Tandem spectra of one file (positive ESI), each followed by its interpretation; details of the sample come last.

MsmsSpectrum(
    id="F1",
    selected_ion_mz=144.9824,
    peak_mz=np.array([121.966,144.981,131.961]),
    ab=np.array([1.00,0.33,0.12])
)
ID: Reads as inorganic or metal-containing ion. Estimated probability 0.80. RT 8.9 min.

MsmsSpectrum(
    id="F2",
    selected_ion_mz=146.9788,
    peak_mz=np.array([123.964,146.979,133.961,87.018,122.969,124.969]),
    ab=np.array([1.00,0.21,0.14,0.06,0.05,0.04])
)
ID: Reads as inorganic or metal-containing ion. Estimated probability 0.80. RT 8.8 min.

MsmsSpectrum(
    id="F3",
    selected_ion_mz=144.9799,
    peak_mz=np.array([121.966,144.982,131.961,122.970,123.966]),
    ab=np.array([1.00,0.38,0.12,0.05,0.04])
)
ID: Reads as inorganic or metal-containing ion. Estimated probability 0.80. RT 8.6 min.

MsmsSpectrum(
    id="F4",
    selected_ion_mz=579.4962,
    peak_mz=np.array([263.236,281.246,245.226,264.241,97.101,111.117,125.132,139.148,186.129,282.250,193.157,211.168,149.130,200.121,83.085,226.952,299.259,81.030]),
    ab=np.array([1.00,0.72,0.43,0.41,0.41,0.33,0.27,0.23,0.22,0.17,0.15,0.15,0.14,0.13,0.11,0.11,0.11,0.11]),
    label=["C18H31O+","C18H33O2+","C18H29+","","C7H13+","C8H15+","C9H17+","C10H19+","","","C13H21O+","C13H23O2+","","","C6H11+","","C18H35O3+",""]
)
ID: Ion C36H67O5+, likely [M+H]+ of C36H66O5; structure open. Estimated probability 0.87. RT 8.7 min.
Structure candidates for C36H66O5 [M+H]+, most likely first: CCCCCCC(O)CC=CCCCCCCCC(=O)OC(CC=CCCCCCCCC(=O)O)CCCCCC (0.22); CCCCCC=CCC(CCCCCCCCC(=O)O)OC(CC=CCCCCC)CCCCCCCCC(=O)O (0.05); 10-[(Z)-10-hydroxyoctadec-12-enoyl]oxyoctadec-12-enoic acid, CCCCCC=CCC(O)CCCCCCCCC(=O)OC(CC=CCCCCC)CCCCCCCCC(=O)O (0.05); CCCCCCC(CC=CCCCCCCCC(=O)O)OC(CC=CCCCCCCCC(=O)O)CCCCCC (0.04); not listed (0.64)

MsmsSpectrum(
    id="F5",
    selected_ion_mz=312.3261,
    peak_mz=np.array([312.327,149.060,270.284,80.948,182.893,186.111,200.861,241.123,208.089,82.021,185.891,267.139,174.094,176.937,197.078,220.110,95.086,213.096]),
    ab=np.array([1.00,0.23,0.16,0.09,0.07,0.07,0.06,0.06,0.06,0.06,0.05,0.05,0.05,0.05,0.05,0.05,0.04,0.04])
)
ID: Tentative composition C20H42NO+. This scan alone may not settle the call. RT 8.9 min.

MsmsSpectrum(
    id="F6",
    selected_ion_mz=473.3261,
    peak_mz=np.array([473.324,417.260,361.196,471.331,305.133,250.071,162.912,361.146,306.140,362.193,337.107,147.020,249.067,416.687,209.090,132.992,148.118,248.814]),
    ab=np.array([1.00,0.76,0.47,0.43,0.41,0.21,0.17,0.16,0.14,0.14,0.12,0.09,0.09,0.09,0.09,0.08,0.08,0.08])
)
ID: Tentative composition C29H45O5+. Some main peaks are unassigned, so the spectrum may be mixed. RT 8.2 min.

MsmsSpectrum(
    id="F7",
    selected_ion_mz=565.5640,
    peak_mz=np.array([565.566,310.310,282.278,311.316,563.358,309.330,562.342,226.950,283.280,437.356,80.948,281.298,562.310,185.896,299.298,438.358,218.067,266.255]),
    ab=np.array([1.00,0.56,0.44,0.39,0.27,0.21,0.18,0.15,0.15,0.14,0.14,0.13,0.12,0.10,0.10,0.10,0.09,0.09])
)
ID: Tentative composition C36H73N2O2+. This scan alone may not settle the call. RT 8.7 min.

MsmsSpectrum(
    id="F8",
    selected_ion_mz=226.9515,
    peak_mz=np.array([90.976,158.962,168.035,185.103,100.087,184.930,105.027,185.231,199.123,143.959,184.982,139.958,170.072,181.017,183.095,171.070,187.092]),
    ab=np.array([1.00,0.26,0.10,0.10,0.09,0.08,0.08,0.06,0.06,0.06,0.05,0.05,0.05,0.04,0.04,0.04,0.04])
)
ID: Reads as salt cluster ion (C3HO4F3Na3+). This scan alone may not settle the call. Estimated probability 0.95. RT 8.8 min.

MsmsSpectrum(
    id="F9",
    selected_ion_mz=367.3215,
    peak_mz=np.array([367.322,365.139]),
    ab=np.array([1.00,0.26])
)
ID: Tentative composition C21H44NaO3+. This scan alone may not settle the call. RT 8.0 min.

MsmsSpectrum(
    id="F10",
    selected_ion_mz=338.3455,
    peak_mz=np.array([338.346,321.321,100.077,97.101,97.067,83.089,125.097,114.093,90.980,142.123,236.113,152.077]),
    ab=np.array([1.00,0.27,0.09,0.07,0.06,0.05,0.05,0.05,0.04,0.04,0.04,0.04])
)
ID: The ion is C22H44NO+. This scan alone may not settle the call. RT 8.3 min.

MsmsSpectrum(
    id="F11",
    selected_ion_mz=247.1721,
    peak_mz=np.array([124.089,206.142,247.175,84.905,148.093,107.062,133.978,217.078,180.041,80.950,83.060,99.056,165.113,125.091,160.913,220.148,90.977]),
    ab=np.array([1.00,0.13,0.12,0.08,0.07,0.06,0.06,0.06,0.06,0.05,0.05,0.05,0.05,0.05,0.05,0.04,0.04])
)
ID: Tentative composition C16H23O2+. This scan alone may not settle the call. Estimated probability 0.83. RT 8.3 min.

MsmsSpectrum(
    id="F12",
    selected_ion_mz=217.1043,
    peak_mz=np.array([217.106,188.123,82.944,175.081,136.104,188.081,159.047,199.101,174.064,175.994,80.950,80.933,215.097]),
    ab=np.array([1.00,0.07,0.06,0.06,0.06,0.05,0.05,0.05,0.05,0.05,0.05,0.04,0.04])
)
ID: Reads as inorganic or metal-containing ion. This scan alone may not settle the call. Estimated probability 0.78. RT 8.7 min.

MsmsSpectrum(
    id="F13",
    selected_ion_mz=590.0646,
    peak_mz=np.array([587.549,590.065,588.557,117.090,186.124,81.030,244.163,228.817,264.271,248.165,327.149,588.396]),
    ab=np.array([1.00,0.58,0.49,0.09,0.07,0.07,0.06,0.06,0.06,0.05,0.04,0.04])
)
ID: Reads as inorganic or metal-containing ion. Estimated probability 0.80. RT 8.8 min.

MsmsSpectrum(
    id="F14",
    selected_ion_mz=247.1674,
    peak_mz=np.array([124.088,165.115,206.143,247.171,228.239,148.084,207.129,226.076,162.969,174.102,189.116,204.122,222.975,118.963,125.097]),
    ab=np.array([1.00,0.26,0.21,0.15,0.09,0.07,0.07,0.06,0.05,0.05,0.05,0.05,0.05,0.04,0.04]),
    label=["C6H10N3+ loss of C6H9N3","","","","","","","","","C10H12N3+ loss of C2H7N3","","","","",""]
)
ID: Tentative composition C12H19N6+. This scan alone may not settle the call. Estimated probability 0.90. RT 8.1 min.

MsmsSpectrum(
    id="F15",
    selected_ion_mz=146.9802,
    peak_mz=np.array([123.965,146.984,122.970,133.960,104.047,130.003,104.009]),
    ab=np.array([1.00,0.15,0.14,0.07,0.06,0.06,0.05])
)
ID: Reads as inorganic or metal-containing ion. Estimated probability 0.80. RT 8.4 min.

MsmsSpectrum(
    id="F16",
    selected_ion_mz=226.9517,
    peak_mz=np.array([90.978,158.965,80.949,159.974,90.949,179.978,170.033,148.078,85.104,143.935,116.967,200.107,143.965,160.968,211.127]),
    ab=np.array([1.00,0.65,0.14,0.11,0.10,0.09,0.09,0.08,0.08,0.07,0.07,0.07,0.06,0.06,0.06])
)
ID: Reads as salt cluster ion (C3HO4F3Na3+). Estimated probability 0.97. RT 8.4 min.

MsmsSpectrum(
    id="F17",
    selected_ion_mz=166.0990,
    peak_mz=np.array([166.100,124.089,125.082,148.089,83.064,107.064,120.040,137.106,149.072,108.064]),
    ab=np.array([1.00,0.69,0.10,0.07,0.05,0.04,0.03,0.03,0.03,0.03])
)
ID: Precursor loses H2O to 148.089, C2H2O to 124.089. Candidate ion formulas, none certain: C8H12N3O+, score 0.71. Top candidate: [M+H]+ of C8H11N3O. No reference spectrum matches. RT 8.4 min.

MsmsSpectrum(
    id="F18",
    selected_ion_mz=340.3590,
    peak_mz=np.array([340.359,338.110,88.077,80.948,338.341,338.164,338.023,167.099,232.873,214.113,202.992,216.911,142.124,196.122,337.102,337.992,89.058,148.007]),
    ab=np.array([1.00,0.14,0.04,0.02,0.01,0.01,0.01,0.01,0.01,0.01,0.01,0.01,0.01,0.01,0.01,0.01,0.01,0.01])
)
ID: Tentative composition C22H46NO+. RT 8.5 min.

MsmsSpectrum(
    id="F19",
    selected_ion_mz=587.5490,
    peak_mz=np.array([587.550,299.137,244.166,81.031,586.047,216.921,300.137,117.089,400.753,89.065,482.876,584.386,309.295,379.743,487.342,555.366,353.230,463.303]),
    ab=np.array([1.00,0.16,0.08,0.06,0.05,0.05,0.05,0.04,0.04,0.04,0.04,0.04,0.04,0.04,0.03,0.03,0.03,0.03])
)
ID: Tentative composition C36H72N2NaO2+. Another ion of the same compound would help confirm this. RT 8.7 min.

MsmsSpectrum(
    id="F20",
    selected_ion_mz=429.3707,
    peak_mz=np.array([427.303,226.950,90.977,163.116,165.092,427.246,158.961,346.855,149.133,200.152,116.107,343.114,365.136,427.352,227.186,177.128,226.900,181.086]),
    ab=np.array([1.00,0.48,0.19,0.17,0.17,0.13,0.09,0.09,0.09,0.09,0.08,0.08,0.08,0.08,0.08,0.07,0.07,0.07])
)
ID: The ion is C29H49O2+. This scan alone may not settle the call. Some main peaks are unassigned, so the spectrum may be mixed. RT 9.0 min.

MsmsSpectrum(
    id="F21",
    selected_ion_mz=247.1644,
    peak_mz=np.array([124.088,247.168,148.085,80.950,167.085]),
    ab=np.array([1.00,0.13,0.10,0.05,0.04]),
    label=["C6H10N3+ loss of C6H9N3","precursor","","",""]
)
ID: Tentative composition C12H19N6+. This scan alone may not settle the call. Estimated probability 0.82. RT 8.5 min.

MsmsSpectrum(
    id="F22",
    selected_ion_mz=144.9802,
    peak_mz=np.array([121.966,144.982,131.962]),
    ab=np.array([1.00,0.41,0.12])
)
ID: Reads as inorganic or metal-containing ion. This scan alone may not settle the call. Estimated probability 0.68. RT 9.0 min.

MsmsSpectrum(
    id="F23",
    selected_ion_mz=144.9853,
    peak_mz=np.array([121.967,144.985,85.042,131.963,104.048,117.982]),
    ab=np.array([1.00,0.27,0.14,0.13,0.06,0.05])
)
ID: Reads as inorganic or metal-containing ion. This scan alone may not settle the call. Estimated probability 0.73. RT 8.3 min.

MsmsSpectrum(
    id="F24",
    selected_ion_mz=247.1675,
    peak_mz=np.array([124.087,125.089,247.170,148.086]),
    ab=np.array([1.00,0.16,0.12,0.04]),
    label=["C6H10N3+ loss of C6H9N3","","","C8H10N3+ loss of C4H9N3"]
)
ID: The ion is C12H19N6+. This scan alone may not settle the call. Estimated probability 0.96. RT 8.6 min.

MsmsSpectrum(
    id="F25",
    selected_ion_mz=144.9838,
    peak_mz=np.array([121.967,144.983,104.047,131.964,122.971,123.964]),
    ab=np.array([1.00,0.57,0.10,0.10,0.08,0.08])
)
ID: Tentative composition C5H2N2NaS+. This scan alone may not settle the call. Some main peaks are unassigned, so the spectrum may be mixed. RT 8.2 min.

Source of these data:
Source: Homo sapiens
MS platform: impact
Time: day 0
Method: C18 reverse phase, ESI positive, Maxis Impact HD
Extract: ethanol-water (9:1)
Clinical group: healthy
Material: feces
Study: Malawi Legume Study
MassIVE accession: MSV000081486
